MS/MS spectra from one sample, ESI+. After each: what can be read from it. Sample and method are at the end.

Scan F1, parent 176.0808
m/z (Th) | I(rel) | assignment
93.0437 | 999 | C5H5N2+ (C4H5NO lost)
133.0617 | 625 | 
66.0340 | 390 | C4H4N+
56.9400 | 367 | 
134.0705 | 315 | C7H8N3+ (C2H2O lost)
107.0595 | 293 | C6H7N2+ (C3H3NO lost)
80.0495 | 251 | C5H6N+ (C4H4N2O lost)
82.0523 | 223 | 
53.0376 | 174 | C4H5+
79.0200 | 148 | 
94.0509 | 143 | 
68.0363 | 131 | 
105.0431 | 128 | C6H5N2+ (C3H5NO lost)
106.0513 | 120 | 
55.9344 | 117 | 
132.0559 | 116 | C7H6N3+ (C2H4O lost)
72.9380 | 109 | 
108.0578 | 102 | 
63.9975 | 93 | 
57.9340 | 89 | 
81.0469 | 88 | 
101.9244 | 81 | 
Identity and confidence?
Best ion formula, uncertain: C9H10N3O+. Retention 0.4 min.

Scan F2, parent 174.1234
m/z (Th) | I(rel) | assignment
58.0649 | 999 | C3H8N+
55.0280 | 496 | C2H3N2+
58.0286 | 464 | C2H4NO+
72.0543 | 448 | 
71.0602 | 410 | C3H7N2+
98.9304 | 318 | 
87.0418 | 280 | 
60.0558 | 239 | 
91.0540 | 207 | 
56.0484 | 141 | C3H6N+
96.9413 | 140 | 
57.0446 | 133 | C2H5N2+
60.0814 | 120 | C3H10N+
57.9328 | 116 | 
59.0703 | 107 | 
70.9420 | 85 | 
66.9601 | 83 | 
51.9379 | 79 | 
52.9472 | 72 | 
144.0848 | 68 | 
100.0467 | 66 | 
66.0184 | 65 | 
Annotation?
Ion C7H16N3O2+, likely [M+H]+ of C7H15N3O2; structure open. Retention 0.8 min.
Chance of each structure for C7H15N3O2 [M+H]+: butyl 2-(diaminomethylideneamino)acetate, CCCCOC(=O)CN=C(N)N, p=0.10 | not listed, p=0.90

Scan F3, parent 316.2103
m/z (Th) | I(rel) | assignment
99.0419 | 999 | 
85.0646 | 503 | C5H9O+
159.0650 | 401 | C7H11O4+
57.0687 | 290 | C4H9+
87.0468 | 288 | 
115.0396 | 232 | C5H7O3+
102.0905 | 216 | C5H12NO+
55.0178 | 198 | C3H3O+
86.0914 | 194 | 
55.0538 | 169 | C4H7+
109.9127 | 152 | 
199.9667 | 136 | 
100.0464 | 132 | 
70.0655 | 126 | C4H8N+
114.9430 | 115 | 
211.1134 | 115 | 
81.0695 | 112 | C6H9+
58.0644 | 100 | C3H8N+
138.0995 | 98 | 
222.8591 | 95 | 
57.0441 | 88 | 
84.0788 | 87 | 
What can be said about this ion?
Ion C16H30NO5+, likely [M+H]+ of C16H29NO5; structure open. Retention 0.8 min.
Chance of each structure for C16H29NO5 [M+H]+: COC(=O)CCC(=O)OCCN1C(C)(C)CC(O)CC1(C)C, p=0.49 | C=C(CC(=O)OC)OOCCN1C(C)(C)CC(O)CC1(C)C, p=0.15 | COC(=O)CCC(=O)OCCN1C(C)(C)CCC(O)C1(C)C, p=0.06 | not listed, p=0.30

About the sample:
Organism listed for the study: Marine sponges, algae and tunicates
Preparation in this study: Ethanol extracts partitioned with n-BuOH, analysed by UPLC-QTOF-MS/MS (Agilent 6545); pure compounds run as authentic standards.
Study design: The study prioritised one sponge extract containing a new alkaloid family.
Sample: method: UPLC-QTOF MS/MS, Agilent 6545; extract: n-BuOH partition of EtOH extract; material: marine sponge n-BuOH extract
Study: Marine Specimens Lab
Repository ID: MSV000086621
